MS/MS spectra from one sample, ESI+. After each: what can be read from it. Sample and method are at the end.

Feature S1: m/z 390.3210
- 81.070|8 <C6H9+>
- 83.086|22 <C6H11+>
- 89.060|39
- 93.070|16 <C7H9+>
- 95.086|38 <C7H11+>
- 107.086|25 <C8H11+>
- 109.101|30 <C8H13+>
- 119.085|13 <C9H11+>
- 121.101|31 <C9H13+>
- 123.117|12 <C9H15+>
- 125.095|8
- 135.117|100 <C10H15+>
- 137.096|12 <C9H13O+>
- 147.101|8 <C7H15O3+>
- 153.127|10 <C10H17O+>
- 165.112|29 <C7H17O4+>
- 191.180|27 <C14H23+>
- 327.197|12
ID: C21H44NO5+; most likely C21H40O5 as [M+NH4]+. No structure assigned. Estimated probability 0.89. tR 5.8 min.

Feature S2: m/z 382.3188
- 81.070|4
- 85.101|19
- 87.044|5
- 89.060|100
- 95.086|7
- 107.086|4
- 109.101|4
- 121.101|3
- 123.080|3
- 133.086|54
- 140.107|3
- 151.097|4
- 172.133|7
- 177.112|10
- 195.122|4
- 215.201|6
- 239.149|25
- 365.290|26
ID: By mass alone: 172.133 C9H18NO2+, 133.086 C6H13O3+, 95.086 C7H11+, 89.060 C4H9O2+, 87.044 C4H7O2+, 85.101 C6H13+. tR 5.9 min.

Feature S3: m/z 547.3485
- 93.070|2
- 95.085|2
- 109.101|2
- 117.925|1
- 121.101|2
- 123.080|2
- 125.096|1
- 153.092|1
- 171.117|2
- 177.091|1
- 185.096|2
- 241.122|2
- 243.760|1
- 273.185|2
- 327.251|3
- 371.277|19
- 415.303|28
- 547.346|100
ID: Tentative formulas, best first: C29H47N4O6+ 0.14. By mass alone: 171.117 C13H15+, 125.096 C8H13O+, 121.101 C9H13+, 109.101 C8H13+, 95.085 C7H11+, 93.070 C7H9+. tR 5.9 min.

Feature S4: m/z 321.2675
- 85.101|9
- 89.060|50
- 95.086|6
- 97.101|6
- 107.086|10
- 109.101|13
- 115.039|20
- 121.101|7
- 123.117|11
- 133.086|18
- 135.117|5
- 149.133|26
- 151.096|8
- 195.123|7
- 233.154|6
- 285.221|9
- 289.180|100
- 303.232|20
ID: By mass alone: 121.101 C9H13+, 115.039 C5H7O3+, 109.101 C8H13+, 107.086 C8H11+, 97.101 C7H13+, 95.086 C7H11+, 89.060 C4H9O2+, 85.101 C6H13+. tR 5.9 min.

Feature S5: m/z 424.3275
- 75.044|14 <C3H7O2+>
- 81.070|3
- 85.029|28 <C4H5O2+>
- 85.101|19 <C6H13+>
- 87.044|26 <C4H7O2+>
- 89.060|58 <C4H9O2+>
- 99.044|10 <C5H7O2+>
- 107.070|99 <C4H11O3+>
- 109.101|4
- 111.044|7 <C6H7O2+>
- 129.055|11 <C6H9O3+>
- 133.102|3
- 147.065|4 <C6H11O4+>
- 151.097|4 <C6H15O4+>
- 164.092|3
- 213.185|100 <C13H25O2+>
- 261.243|44 <C15H33O3+>
- 389.230|3
ID: C21H46NO7+; most likely C21H42O7 as [M+NH4]+. No structure assigned. Estimated probability 0.87. tR 5.9 min.

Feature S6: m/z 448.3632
- 83.086|15 <C6H11+>
- 89.060|52
- 93.070|12 <C7H9+>
- 95.086|14 <C7H11+>
- 107.086|24 <C8H11+>
- 109.101|14 <C8H13+>
- 119.086|6 <C9H11+>
- 121.101|24 <C9H13+>
- 123.117|5 <C9H15+>
- 125.096|5 <C8H13O+>
- 135.117|100 <C10H15+>
- 137.132|8 <C10H17+>
- 147.102|13 <C7H15O3+>
- 149.133|10 <C11H17+>
- 153.127|10 <C10H17O+>
- 165.112|37 <C7H17O4+>
- 191.179|33 <C14H23+>
- 209.190|14 <C14H25O+>
ID: C24H50NO6+; most likely C24H46O6 as [M+NH4]+. No structure assigned. Estimated probability 0.90. tR 6.0 min.

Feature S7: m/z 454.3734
- 83.086|6 <C6H11+>
- 85.101|51 <C6H13+>
- 87.044|3
- 89.060|100 <C4H9O2+>
- 97.101|6 <C7H13+>
- 99.117|7 <C7H15+>
- 107.070|2
- 117.091|4 <C6H13O2+>
- 133.086|65 <C6H13O3+>
- 155.179|3
- 177.112|20 <C8H17O4+>
- 195.123|3
- 221.139|3
- 239.149|4
- 243.232|3
- 283.175|22 <C12H27O7+>
- 287.258|3
- 437.348|23 <C23H49O7+ loss of NH3>
ID: [M+NH4]+ of C23H48O7; a weak lead is CCCCCCCCCCCOCCOCCOCCOCCOCCOCCO or something close to it. Class: Organooxygen compounds. Estimated probability 0.66. tR 6.0 min.
Structure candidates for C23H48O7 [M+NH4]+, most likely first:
- CCCCCCCCCCCOCCOCCOCCOCCOCCOCCO 0.66
- something else 0.34

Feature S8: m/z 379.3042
- 83.086|3
- 85.101|22 <C6H13+>
- 87.044|2
- 89.060|100 <C4H9O2+>
- 107.070|2
- 129.018|42
- 130.022|16
- 133.086|43 <C6H13O3+>
- 151.096|4
- 157.013|3
- 177.112|6 <C8H17O4+>
- 185.081|21
- 186.084|22
- 195.123|4 <C8H19O5+>
- 239.149|8 <C10H23O6+>
- 259.153|2
- 260.158|4
- 379.305|2 <C20H43O6+ (precursor)>
ID: [M+H]+ of C20H42O6; a weak lead is 2-[2-[2-[2-(2-decoxyethoxy)ethoxy]ethoxy]ethoxy]ethanol, CCCCCCCCCCOCCOCCOCCOCCOCCO or something close to it. Estimated probability 0.59. tR 6.0 min.
Structure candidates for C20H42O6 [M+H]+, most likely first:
- 2-[2-[2-[2-(2-decoxyethoxy)ethoxy]ethoxy]ethoxy]ethanol, CCCCCCCCCCOCCOCCOCCOCCOCCO 0.59
- CCCCCCC(C)CCOCCOCCOCCOCCOCCO 0.06
- something else 0.35

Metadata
Source given for the study: environmental samples
MS platform: Q Exactive
Run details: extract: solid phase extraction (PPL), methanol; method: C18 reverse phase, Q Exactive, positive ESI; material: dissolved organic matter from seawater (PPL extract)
Data set: Lab ETNP 2017 and 2018
